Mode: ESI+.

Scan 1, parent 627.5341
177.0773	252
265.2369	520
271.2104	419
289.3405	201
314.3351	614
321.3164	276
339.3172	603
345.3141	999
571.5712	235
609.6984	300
Ion formula C41H71O4+; adduct and structure open. This scan alone may not settle the call. Much of the strong signal is not assigned to this ion. RT 49.4 min.

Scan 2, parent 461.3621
95.0855	103	C7H11+
97.1011	41	C7H13+
109.1012	110	C8H13+
111.1167	59	C8H15+
123.1166	124	C9H15+
135.0799	52	C9H11O+
137.1336	43	C10H17+
149.0232	999	C8H5O3+
232.2051	43
444.4521	50
Ion C29H49O4+, likely [M+H]+ of C29H48O4; structure open. Class: Benzene and substituted derivatives. Confidence 0.87. RT 49.5 min.
Candidates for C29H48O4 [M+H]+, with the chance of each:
1-O-decyl 2-O-undecyl benzene-1,2-dicarboxylate, CCCCCCCCCCCOC(=O)c1ccccc1C(=O)OCCCCCCCCCC (0.19)
2-henicosoxycarbonylbenzoic acid, CCCCCCCCCCCCCCCCCCCCCOC(=O)c1ccccc1C(=O)O (0.07)
1-O-decyl 2-O-(9-methyldecyl) benzene-1,2-dicarboxylate, CCCCCCCCCCOC(=O)c1ccccc1C(=O)OCCCCCCCCC(C)C (0.03)
something else (0.71)

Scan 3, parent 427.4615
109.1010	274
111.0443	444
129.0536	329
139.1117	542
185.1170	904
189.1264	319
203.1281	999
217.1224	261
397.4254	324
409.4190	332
By mass alone: 109.1010 C8H13+. RT 49.6 min.

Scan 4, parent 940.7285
227.2004	964	C14H27O2+
255.2316	379	C16H31O2+
283.2630	999	C18H35O2+
Tentatively CCCCCCCCCCCCCCCC(=O)OCCOCCOCCOCCOCCOCCOCCOCCOCCOCCOCCOC(=O)CCCCCCCCCCC or a related isomer (C50H98O14, [M+NH4]+). Class: Glycerolipids. Confidence 0.63. RT 49.6 min.
Candidates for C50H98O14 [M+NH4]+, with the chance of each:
CCCCCCCCCCCCCCCC(=O)OCCOCCOCCOCCOCCOCCOCCOCCOCCOCCOCCOC(=O)CCCCCCCCCCC (0.63)
something else (0.37)

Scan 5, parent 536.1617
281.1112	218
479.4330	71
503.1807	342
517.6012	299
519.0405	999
Reads as siloxane background ion. This scan alone may not settle the call. Confidence 0.93. RT 49.8 min.

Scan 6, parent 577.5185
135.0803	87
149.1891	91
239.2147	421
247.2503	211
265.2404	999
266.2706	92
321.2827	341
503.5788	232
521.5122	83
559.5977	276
Ion formula C37H69O4+; adduct and structure open. This scan alone may not settle the call. Much of the strong signal is not assigned to this ion. RT 49.9 min.

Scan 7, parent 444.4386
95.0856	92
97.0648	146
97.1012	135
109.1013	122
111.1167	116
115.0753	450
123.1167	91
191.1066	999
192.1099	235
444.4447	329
Ion formula probably C27H58NO3+. This scan alone may not settle the call. RT 49.9 min.

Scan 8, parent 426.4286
116.1069	52	C6H14NO+
340.3574	202	C22H46NO+ loss of C5H10O
378.4095	121	C26H52N+ loss of CH4O2
396.4196	999	C26H54NO+ loss of CH2O
408.4177	61	C27H54NO+ loss of H2O
426.4304	290	C27H56NO2+ precursor
Ion C27H56NO2+, likely [M+H]+ of C27H55NO2; structure open. Confidence 0.84. RT 50.0 min.

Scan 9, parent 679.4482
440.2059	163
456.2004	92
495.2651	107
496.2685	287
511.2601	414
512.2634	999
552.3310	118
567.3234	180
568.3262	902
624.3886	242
Not annotated. RT 50.1 min.

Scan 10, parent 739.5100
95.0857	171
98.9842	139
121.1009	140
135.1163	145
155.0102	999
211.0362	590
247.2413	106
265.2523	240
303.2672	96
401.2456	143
Tentative formulas, best first: C38H76O11P+ 0.16; C43H72NaO8+ 0.08. By mass alone: 135.1163 C10H15+, 121.1009 C9H13+, 95.0857 C7H11+. RT 50.1 min.

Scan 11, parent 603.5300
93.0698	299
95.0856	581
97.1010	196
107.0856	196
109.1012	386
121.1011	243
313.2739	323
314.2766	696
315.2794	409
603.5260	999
By mass alone: 121.1011 C9H13+, 109.1012 C8H13+, 107.0856 C8H11+, 97.1010 C7H13+, 95.0856 C7H11+, 93.0698 C7H9+. RT 50.1 min.

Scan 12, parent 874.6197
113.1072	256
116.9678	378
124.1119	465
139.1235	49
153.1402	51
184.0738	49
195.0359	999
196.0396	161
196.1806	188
By mass alone: 124.1119 C8H14N+, 113.1072 C6H13N2+. RT 50.1 min.

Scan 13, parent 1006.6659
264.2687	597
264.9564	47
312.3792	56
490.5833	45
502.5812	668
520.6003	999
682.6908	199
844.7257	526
Ion formula C52H96NO17+; adduct and structure open. This scan alone may not settle the call. Much of the strong signal is not assigned to this ion. RT 50.3 min.

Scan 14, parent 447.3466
95.0857	92	C7H11+
97.1014	80	C7H13+
109.1013	222	C8H13+
121.1010	85	C9H13+
123.1166	112	C9H15+
135.0802	102	C9H11O+
137.1324	84	C10H17+
149.0232	999	C8H5O3+
149.0596	138	C9H9O2+
409.3069	262
Ion formula probably C28H47O4+. Class: Benzene and substituted derivatives. Confidence 0.87. RT 50.3 min.

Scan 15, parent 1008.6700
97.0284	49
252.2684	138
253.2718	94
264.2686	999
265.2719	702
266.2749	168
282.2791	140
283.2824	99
Ion formula probably C52H96NO17+. What was isolated is the M+2 isotope of that ion. Confidence 0.70. RT 50.4 min.

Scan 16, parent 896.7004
227.2006	959	C14H27O2+
255.2318	488	C16H31O2+
283.2632	999	C18H35O2+
[M+NH4]+ of C48H94O13; probably CCCCCCCCCCCCCCCC(=O)OCCOCCOCCOCCOCCOCCOCCOCCOCCOCCOC(=O)CCCCCCCCCCC or a near isomer. Class: Glycerolipids. Confidence 0.79. RT 50.5 min.
Candidates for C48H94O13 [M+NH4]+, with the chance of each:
CCCCCCCCCCCCCCCC(=O)OCCOCCOCCOCCOCCOCCOCCOCCOCCOCCOC(=O)CCCCCCCCCCC (0.79)
something else (0.21)

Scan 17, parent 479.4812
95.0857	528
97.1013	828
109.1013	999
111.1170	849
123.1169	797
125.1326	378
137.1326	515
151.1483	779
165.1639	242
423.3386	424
By mass alone: 165.1639 C12H21+, 151.1483 C11H19+, 137.1326 C10H17+, 125.1326 C9H17+, 123.1169 C9H15+, 111.1170 C8H15+, 109.1013 C8H13+, 97.1013 C7H13+, 95.0857 C7H11+. RT 50.6 min.

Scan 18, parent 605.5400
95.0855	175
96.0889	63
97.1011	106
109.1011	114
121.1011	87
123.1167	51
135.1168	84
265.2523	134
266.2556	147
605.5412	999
By mass alone: 135.1168 C10H15+, 123.1167 C9H15+, 121.1011 C9H13+, 109.1011 C8H13+, 97.1011 C7H13+, 95.0855 C7H11+. RT 50.7 min.

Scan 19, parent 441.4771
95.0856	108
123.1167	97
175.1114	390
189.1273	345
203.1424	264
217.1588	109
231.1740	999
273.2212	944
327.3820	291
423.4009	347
By mass alone: 123.1167 C9H15+, 95.0856 C7H11+. RT 50.7 min.

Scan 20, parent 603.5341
93.0698	94	C7H9+
95.0855	559	C7H11+
97.1012	216	C7H13+
109.1011	372	C8H13+
121.1010	221	C9H13+
123.1167	158	C9H15+
135.1167	175	C10H15+
149.1323	97	C11H17+
265.2524	188	C18H33O+
603.5346	999	C39H71O4+ precursor
Ion C39H71O4+, likely [M+H-H2O]+ of C39H72O5; structure open. Class: Glycerolipids. Confidence 0.89. RT 51.1 min.

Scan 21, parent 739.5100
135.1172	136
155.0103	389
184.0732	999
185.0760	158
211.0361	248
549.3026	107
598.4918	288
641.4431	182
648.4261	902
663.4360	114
Mass differences fit C2H8NO4P to 598.4918. By mass alone: 135.1172 C10H15+. RT 51.2 min.

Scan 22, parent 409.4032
95.0855	565	C7H11+
97.1011	584	C7H13+
109.1011	606	C8H13+
111.1168	402	C8H15+
123.1166	477	C9H15+
137.1321	272	C10H17+
353.0930	231
366.4089	999
367.2273	203
367.4112	356
Ion C27H53O2+, likely [M+H]+ of C27H52O2; structure open. This scan alone may not settle the call. Confidence 0.86. RT 51.2 min.

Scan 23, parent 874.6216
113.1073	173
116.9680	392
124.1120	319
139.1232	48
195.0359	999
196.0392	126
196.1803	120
By mass alone: 124.1120 C8H14N+, 113.1073 C6H13N2+. RT 51.2 min.

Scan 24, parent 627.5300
95.0857	224	C7H11+
109.1013	153	C8H13+
121.1011	155	C9H13+
203.1796	150	C15H23+
264.2687	210
265.2717	213
339.2896	201	C21H39O3+
341.3049	842	C21H41O3+
503.5022	132
627.5366	999	C41H71O4+ precursor
Ion formula probably C41H71O4+. This scan alone may not settle the call. Confidence 0.60. RT 51.6 min.

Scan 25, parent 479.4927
98.0965	118	C6H12N+
99.0917	999	C5H11N2+
112.0758	52	C6H10NO+
123.1168	229	C9H15+
124.1120	54	C8H14N+
140.1433	599	C9H18N+
155.1541	61	C9H19N2+
406.4040	57	C27H52NO+ loss of C4H11N
423.3380	142
479.4936	176	C31H63N2O+ precursor
Ion C31H63N2O+, likely [M+H]+ of C31H62N2O; structure open. Confidence 0.90. RT 51.6 min.
Candidates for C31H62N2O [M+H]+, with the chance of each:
CCCCCCCCCCCCCCCCCCCCCC(=O)NC1CC(C)(C)NC(C)(C)C1 (in silico) (0.18)
something else (0.82)

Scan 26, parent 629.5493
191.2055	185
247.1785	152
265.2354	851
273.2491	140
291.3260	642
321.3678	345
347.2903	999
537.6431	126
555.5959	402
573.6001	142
Ion formula probably C41H73O4+. Much of the strong signal is not assigned to this ion. RT 51.7 min.

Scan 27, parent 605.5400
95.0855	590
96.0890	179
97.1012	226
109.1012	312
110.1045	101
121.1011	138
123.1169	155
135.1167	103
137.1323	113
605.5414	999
By mass alone: 137.1323 C10H17+, 135.1167 C10H15+, 123.1169 C9H15+, 121.1011 C9H13+, 109.1012 C8H13+, 97.1012 C7H13+, 95.0855 C7H11+. RT 51.7 min.

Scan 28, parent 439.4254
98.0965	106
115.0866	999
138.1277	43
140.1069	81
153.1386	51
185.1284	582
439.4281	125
Tentative formulas, best first: C27H55N2O2+ 0.72. Top candidate: [M+H]+ of C27H54N2O2. If C27H55N2O2+: peaks explained: 185.1284 C9H17N2O2+, 153.1386 C9H17N2+, 140.1069 C8H14NO+, 138.1277 C9H16N+, 115.0866 C5H11N2O+, 98.0965 C6H12N+. RT 52.1 min.

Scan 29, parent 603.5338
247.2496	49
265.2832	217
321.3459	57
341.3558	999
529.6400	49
Ion formula C39H71O4+; adduct and structure open. This scan alone may not settle the call. Much of the strong signal is not assigned to this ion. RT 52.2 min.

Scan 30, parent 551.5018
95.0856	393	C7H11+
97.1012	138	C7H13+
109.1012	278	C8H13+
123.1168	176	C9H15+
137.1325	83	C10H17+
239.2370	238	C16H31O+
401.2241	78
495.2667	54
506.4571	76
551.5036	999	C35H67O4+ precursor
Ion formula C35H67O4+; adduct and structure open. Class: Glycerolipids. Confidence 1.00. RT 52.3 min.

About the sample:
Organism or sample type: Homo sapiens
Instrument: LTQ Orbitrap Velos
Preparation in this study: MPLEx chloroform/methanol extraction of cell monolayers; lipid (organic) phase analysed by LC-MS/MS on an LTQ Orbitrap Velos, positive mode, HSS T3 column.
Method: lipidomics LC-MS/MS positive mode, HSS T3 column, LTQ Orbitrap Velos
Material: primary human airway epithelial cells
Time: 0 h
Treatment: mock infection
Project: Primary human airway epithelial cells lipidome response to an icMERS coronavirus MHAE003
